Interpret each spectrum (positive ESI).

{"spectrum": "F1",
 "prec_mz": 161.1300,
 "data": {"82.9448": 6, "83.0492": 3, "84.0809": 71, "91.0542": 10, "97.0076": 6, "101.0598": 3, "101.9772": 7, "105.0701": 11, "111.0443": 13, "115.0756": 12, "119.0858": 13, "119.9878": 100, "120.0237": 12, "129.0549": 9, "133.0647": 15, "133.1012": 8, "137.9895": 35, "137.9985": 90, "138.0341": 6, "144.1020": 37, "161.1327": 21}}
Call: Small ions: 144.1020 C7H14NO2+, 115.0756 C6H11O2+, 84.0809 C5H10N+. Formula: undetermined. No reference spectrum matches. Elutes at 36 s.

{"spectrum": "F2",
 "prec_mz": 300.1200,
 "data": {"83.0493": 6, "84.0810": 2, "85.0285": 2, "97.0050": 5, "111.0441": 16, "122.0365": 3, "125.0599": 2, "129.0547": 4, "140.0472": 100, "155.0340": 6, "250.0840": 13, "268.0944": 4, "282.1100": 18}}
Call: Losses from the precursor: H2O to 282.1100. Candidate ion formulas, none certain: C10H23NO7P+ (98% of fragment height); C15H19NNaO4+ (98% of fragment height). If right, neutral C10H22NO7P, [M+H]+. If C10H23NO7P+: peaks explained: 282.1100 C10H21NO6P+, 250.0840 C9H17NO5P+, 140.0472 C3H11NO3P+, 111.0441 C6H7O2+. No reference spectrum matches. Elutes at 51 s.

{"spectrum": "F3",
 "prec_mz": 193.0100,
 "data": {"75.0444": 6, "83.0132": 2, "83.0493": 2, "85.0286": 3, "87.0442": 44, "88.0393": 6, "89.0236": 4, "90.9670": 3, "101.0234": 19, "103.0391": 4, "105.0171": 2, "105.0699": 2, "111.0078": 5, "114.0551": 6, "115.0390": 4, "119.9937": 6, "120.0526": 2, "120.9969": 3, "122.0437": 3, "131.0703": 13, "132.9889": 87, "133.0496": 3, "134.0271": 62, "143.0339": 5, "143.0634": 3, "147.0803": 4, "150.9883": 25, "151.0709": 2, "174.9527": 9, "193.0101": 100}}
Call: Losses from the precursor: C2H4O2 to 132.9889. Small ions: 111.0078 C5H3O3+, 101.0234 C4H5O3+, 89.0236 C3H5O3+. Candidate ion formulas, none certain: C5H9N2O2S2+ (60% of fragment height). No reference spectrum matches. Elutes at 69 s.

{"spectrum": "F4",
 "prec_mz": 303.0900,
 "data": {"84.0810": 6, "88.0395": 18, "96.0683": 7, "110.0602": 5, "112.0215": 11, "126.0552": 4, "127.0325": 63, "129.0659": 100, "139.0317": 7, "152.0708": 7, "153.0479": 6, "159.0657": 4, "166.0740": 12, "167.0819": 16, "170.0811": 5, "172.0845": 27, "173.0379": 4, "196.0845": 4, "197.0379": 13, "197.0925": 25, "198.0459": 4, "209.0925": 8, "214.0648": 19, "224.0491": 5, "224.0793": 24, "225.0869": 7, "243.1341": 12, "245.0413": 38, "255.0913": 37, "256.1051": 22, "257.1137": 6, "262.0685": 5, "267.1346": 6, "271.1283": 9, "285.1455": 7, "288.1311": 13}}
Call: Small ions: 88.0395 C3H6NO2+, 84.0810 C5H10N+. Formula: undetermined. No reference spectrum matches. Elutes at 88 s.

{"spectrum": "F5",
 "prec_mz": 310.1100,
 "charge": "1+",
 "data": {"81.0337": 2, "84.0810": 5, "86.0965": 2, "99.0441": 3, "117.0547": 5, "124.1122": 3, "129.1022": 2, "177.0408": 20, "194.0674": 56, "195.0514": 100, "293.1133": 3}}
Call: Small ions: 117.0547 C5H9O3+, 84.0810 C5H10N+. Formula: undetermined. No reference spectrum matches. Elutes at 139 s.

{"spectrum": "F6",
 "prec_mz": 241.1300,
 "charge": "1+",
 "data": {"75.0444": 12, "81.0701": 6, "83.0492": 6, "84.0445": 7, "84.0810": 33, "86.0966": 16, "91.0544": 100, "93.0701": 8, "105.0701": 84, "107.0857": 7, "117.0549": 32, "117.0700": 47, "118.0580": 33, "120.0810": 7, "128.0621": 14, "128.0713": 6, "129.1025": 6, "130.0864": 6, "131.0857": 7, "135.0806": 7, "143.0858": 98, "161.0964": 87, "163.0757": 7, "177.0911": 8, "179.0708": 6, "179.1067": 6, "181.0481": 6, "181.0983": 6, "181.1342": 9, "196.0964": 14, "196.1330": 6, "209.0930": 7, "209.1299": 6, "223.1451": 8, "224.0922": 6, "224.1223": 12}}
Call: Small ions: 143.0858 C11H11+, 105.0701 C8H9+, 91.0544 C7H7+. Formula: undetermined. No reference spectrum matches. Elutes at 163 s.

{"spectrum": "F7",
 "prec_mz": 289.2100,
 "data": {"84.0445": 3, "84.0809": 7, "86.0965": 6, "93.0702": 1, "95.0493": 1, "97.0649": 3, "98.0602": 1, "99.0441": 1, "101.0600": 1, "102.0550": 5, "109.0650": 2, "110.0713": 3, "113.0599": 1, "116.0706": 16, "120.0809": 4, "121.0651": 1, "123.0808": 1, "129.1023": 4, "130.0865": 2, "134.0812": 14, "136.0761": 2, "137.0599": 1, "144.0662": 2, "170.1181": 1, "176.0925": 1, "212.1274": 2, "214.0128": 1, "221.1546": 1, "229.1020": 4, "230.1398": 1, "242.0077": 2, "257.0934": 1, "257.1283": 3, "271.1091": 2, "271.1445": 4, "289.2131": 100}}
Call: Small ions: 86.0965 C5H12N+, 84.0809 C5H10N+, 84.0445 C4H6NO+. Formula: undetermined. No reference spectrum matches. Elutes at 194 s.

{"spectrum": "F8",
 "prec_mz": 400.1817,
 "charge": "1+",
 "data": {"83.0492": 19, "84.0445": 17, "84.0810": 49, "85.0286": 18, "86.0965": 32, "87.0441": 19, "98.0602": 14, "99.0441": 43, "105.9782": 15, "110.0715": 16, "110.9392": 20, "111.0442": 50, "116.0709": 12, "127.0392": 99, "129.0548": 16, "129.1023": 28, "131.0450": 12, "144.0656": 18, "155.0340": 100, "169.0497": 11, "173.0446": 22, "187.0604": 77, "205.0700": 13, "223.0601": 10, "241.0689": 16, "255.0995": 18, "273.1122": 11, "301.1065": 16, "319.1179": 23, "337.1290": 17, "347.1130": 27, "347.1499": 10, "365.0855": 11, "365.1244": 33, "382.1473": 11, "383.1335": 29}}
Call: Ion formula probably C15H30NO11+. This scan alone may not settle the call. Elutes at 202 s.

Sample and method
Source given for the study: environmental samples
Mass spectrometer: Q Exactive
Study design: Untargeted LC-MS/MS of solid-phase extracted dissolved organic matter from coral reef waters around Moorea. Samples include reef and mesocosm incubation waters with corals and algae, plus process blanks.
Extract: solid-phase extraction (PPL)
Material: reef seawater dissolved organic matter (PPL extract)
Setting: coral reef, Moorea
Data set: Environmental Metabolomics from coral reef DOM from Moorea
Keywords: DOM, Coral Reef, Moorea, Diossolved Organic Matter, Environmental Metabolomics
